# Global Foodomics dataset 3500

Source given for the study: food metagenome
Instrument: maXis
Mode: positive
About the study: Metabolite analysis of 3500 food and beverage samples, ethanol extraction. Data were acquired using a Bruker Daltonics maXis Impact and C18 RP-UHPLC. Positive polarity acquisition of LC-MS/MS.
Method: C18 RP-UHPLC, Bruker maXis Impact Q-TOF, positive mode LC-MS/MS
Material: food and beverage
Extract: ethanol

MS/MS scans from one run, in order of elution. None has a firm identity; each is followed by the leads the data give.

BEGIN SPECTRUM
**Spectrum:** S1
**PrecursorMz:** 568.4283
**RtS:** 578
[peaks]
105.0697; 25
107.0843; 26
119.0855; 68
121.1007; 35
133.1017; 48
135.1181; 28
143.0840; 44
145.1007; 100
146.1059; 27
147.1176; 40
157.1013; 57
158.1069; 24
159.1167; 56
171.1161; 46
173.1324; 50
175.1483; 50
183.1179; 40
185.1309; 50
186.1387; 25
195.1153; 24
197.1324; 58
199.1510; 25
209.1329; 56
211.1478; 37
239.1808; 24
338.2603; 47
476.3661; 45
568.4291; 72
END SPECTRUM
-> Fragments with one fitting formula: 173.1324 C13H17+, 171.1161 C13H15+, 159.1167 C12H15+, 157.1013 C12H13+, 145.1007 C11H13+, 133.1017 C10H13+, 121.1007 C9H13+, 119.0855 C9H11+, 105.0697 C8H9+.

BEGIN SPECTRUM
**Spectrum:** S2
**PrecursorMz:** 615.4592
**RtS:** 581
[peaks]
195.0997; 5 "C9H16NaO3+"
235.1321; 4 "C14H19O3+"
236.1330; 2
335.2201; 32 "C18H32NaO4+"
336.2214; 9
540.0062; 4
613.4006; 2
615.4598; 100 "precursor"
END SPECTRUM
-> Ion formula probably C36H64NaO6+. A better scan would help confirm this. Confidence 0.71.

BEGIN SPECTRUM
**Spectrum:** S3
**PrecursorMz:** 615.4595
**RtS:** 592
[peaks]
195.0989; 50 "C9H16NaO3+"
196.1020; 6
303.2305; 4
335.2198; 100 "C18H32NaO4+"
336.2234; 19
337.2249; 3
613.4399; 9
615.4580; 45 "precursor"
END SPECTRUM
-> Ion formula probably C36H64NaO6+. Confidence 0.74.

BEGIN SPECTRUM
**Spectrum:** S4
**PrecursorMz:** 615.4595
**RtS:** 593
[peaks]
195.0993; 52 "C9H16NaO3+"
196.1032; 11
303.2296; 6 "C18H32NaO2+"
317.2437; 3
335.2195; 100 "C18H32NaO4+"
336.2237; 22
337.2712; 4
393.9771; 3
455.9872; 3
558.0269; 4
613.4427; 7
615.4624; 50 "precursor"
END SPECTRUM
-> Ion formula probably C36H64NaO6+. Confidence 0.74.

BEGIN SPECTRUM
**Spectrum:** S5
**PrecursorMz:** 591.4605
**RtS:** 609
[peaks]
195.0996; 32 "C9H16NaO3+"
235.1301; 24 "C12H20NaO3+"
293.2147; 5
335.2186; 100 "C18H32NaO4+"
336.2239; 30
591.4587; 52 "precursor"
END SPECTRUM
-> Ion formula probably C34H64NaO6+. Confidence 0.79.

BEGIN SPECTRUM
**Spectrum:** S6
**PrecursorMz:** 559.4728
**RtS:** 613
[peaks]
81.0699; 49 "C6H9+"
93.0701; 16 "C7H9+"
95.0850; 74 "C7H11+"
107.0858; 13 "C8H11+"
109.1015; 55 "C8H13+"
119.0840; 13
121.1007; 26 "C9H13+"
123.1165; 44 "C9H15+"
133.1018; 28 "C10H13+"
135.1161; 34 "C10H15+"
137.1326; 52 "C10H17+"
147.1170; 20 "C11H15+"
149.1326; 42 "C11H17+"
151.1470; 17
159.1172; 16 "C12H15+"
161.1322; 16 "C12H17+"
163.1485; 13 "C12H19+"
173.1311; 20
175.1464; 13
191.1398; 13
195.1383; 15 "C12H19O2+"
209.1550; 26
243.2116; 13 "C18H27+"
261.2211; 25 "C18H29O+"
263.2362; 28 "C18H31O+"
279.2304; 100
280.2341; 36
559.4736; 36 "precursor"
END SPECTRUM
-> The ion is C36H63O4+. Likely class: Fatty Acyls. Confidence 0.94.

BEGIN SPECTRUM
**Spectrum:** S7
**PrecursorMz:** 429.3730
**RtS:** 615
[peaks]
135.0802; 3
136.0879; 3
137.0967; 6 "C9H13O+"
149.0957; 8 "C10H13O+"
159.1171; 2
163.1114; 12 "C11H15O+"
164.0826; 14 "C10H12O2+•"
164.1156; 2
165.0909; 100 "C10H13O2+"
166.0947; 12
173.1332; 2
175.1102; 3
177.0913; 13 "C11H13O2+"
191.1064; 12 "C12H15O2+"
201.1261; 3
205.1231; 17 "C13H17O2+"
206.1273; 2
219.1373; 6 "C14H19O2+"
233.1540; 3
247.1699; 3
303.2348; 2
429.3726; 13 "precursor"
END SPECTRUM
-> Likely formula C29H48O2 ([M+H]+, ion C29H49O2+). Likely class: Prenol lipids. Confidence 0.74.
Structure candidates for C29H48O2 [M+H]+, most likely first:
C=C(C)CCCC(C)CCCC(C)CCCC1(C)CCc2c(C)c(O)c(C)c(C)c2O1 0.30
C=C(C)C(CCC(C)CCCC(C)C)CCC1(C)CCc2c(C)c(O)c(C)c(C)c2O1 0.03
something else 0.67

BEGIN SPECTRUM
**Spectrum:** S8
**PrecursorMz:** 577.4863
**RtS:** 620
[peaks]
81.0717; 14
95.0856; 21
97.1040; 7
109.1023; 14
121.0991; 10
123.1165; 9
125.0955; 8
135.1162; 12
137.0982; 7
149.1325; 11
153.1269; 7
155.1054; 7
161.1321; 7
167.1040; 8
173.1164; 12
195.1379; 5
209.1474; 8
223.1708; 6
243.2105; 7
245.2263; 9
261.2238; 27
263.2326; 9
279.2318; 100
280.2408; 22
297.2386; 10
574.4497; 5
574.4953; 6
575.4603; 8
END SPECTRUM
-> Fragments with one fitting formula: 161.1321 C12H17+, 149.1325 C11H17+, 135.1162 C10H15+, 123.1165 C9H15+, 95.0856 C7H11+.

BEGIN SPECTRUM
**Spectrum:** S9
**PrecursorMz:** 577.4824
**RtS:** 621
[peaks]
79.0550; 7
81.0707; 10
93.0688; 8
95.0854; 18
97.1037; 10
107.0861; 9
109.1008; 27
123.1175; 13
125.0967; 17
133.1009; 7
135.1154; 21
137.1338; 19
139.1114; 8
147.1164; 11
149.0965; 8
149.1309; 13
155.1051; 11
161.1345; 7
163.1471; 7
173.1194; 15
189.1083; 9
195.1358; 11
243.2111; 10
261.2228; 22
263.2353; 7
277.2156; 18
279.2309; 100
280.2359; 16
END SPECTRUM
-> Fragments with one fitting formula: 149.0965 C10H13O+, 147.1164 C11H15+, 139.1114 C9H15O+, 133.1009 C10H13+, 109.1008 C8H13+, 95.0854 C7H11+.

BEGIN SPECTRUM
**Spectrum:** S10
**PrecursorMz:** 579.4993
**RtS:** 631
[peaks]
81.0708; 10 "C6H9+"
83.0863; 10 "C6H11+"
95.0861; 14 "C7H11+"
97.1007; 15 "C7H13+"
109.1020; 21 "C8H13+"
111.1164; 11 "C8H15+"
123.1171; 22 "C9H15+"
125.0956; 10 "C8H13O+"
133.1006; 16 "C10H13+"
137.1333; 14 "C10H17+"
141.1273; 72 "C9H17O+"
147.1172; 11 "C11H15+"
149.1324; 14 "C11H17+"
151.1130; 12
161.1321; 22 "C12H17+"
165.1269; 18 "C11H17O+"
175.1485; 13 "C13H19+"
179.1420; 18 "C12H19O+"
189.1620; 13
193.1578; 13 "C13H21O+"
207.1756; 10
245.2254; 43 "C18H29+"
253.2523; 41 "C17H33O+"
263.2369; 49 "C18H31O+"
281.2477; 51 "C18H33O2+"
282.2495; 11
299.2581; 100 "C18H35O3+"
300.2614; 22
END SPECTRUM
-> Ion formula probably C36H67O5+. Likely class: Glycerolipids. A better scan would help confirm this. Confidence 0.85.

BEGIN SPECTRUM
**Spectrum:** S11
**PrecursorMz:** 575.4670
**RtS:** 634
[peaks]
93.0710; 4
95.0859; 4 "C7H11+"
107.0865; 4 "C8H11+"
109.1022; 5
121.0999; 7
123.1181; 3
133.1015; 3
135.1181; 5
137.0953; 11 "C9H13O+"
139.1118; 6 "C9H15O+"
147.1151; 5
149.0948; 2
149.1307; 5
151.1112; 5 "C10H15O+"
161.1338; 4
163.1489; 3
179.1441; 3
203.1287; 4
221.1546; 5
249.2204; 12 "C17H29O+"
259.2085; 3
277.2160; 89 "C18H29O2+"
278.2198; 17
279.2306; 5
295.2267; 100 "C18H31O3+"
296.2308; 26
319.2253; 4
575.4637; 37 "precursor"
END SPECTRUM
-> Ion formula probably C36H63O5+. A better scan would help confirm this. Confidence 0.69.

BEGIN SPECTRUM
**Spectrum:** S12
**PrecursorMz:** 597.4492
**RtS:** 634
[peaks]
135.1202; 2
161.1341; 1
177.0543; 4 "C10H9O3+"
195.0640; 2
295.2222; 2
314.2721; 1
317.2085; 15 "C18H30NaO3+"
318.2093; 4
319.2260; 2 "C20H31O3+"
321.2390; 2 "C18H34NaO3+"
337.2716; 2 "C19H38NaO3+"
341.2054; 1
383.3673; 3 "C28H47+"
558.0203; 2
595.3938; 2
597.4489; 100 "precursor"
END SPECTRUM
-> Ion formula probably C36H62NaO5+. Another ion of the same compound would help confirm this. Confidence 0.65.

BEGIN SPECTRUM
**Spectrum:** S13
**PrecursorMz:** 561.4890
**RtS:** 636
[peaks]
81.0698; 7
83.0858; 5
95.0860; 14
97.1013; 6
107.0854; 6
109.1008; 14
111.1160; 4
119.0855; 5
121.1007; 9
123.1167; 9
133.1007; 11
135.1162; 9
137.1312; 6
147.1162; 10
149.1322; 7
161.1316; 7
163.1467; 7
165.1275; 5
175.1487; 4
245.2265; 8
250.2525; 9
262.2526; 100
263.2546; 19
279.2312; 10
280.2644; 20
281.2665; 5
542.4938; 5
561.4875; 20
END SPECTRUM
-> Fragments with one fitting formula: 149.1322 C11H17+, 147.1162 C11H15+, 135.1162 C10H15+, 133.1007 C10H13+, 123.1167 C9H15+, 121.1007 C9H13+, 119.0855 C9H11+, 109.1008 C8H13+, 107.0854 C8H11+, 97.1013 C7H13+, 95.0860 C7H11+, 81.0698 C6H9+.

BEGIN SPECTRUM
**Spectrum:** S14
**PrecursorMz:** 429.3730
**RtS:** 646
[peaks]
135.0808; 3
136.0874; 3
137.0947; 5
149.0957; 9 "C10H13O+"
163.1116; 11 "C11H15O+"
164.0827; 13 "C10H12O2+•"
165.0909; 100 "C10H13O2+"
166.0949; 11
175.1115; 3
177.0919; 14 "C11H13O2+"
177.1273; 3
178.0962; 2
187.1115; 3
189.1267; 2
191.1067; 14 "C12H15O2+"
201.1263; 3
203.1064; 2
205.1222; 15 "C13H17O2+"
206.1252; 2
215.1431; 2
219.1375; 7 "C14H19O2+"
233.1530; 4 "C15H21O2+"
247.1703; 3
429.3723; 11 "precursor"
END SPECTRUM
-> Likely formula C29H48O2 ([M+H]+, ion C29H49O2+). Confidence 0.74.
Structure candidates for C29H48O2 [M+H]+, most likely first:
C=C(C)CCCC(C)CCCC(C)CCCC1(C)CCc2c(C)c(O)c(C)c(C)c2O1 0.30
C=C(C)C(CCC(C)CCCC(C)C)CCC1(C)CCc2c(C)c(O)c(C)c(C)c2O1 0.03
something else 0.67

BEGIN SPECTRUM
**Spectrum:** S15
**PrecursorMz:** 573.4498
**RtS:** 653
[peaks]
277.2159; 2 "C18H29O2+"
295.2254; 3
317.2090; 14 "C18H30NaO3+"
318.2135; 3
321.2331; 2
490.0157; 3
573.4490; 100 "precursor"
END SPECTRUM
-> Ion formula probably C34H62NaO5+. Confidence 0.77.
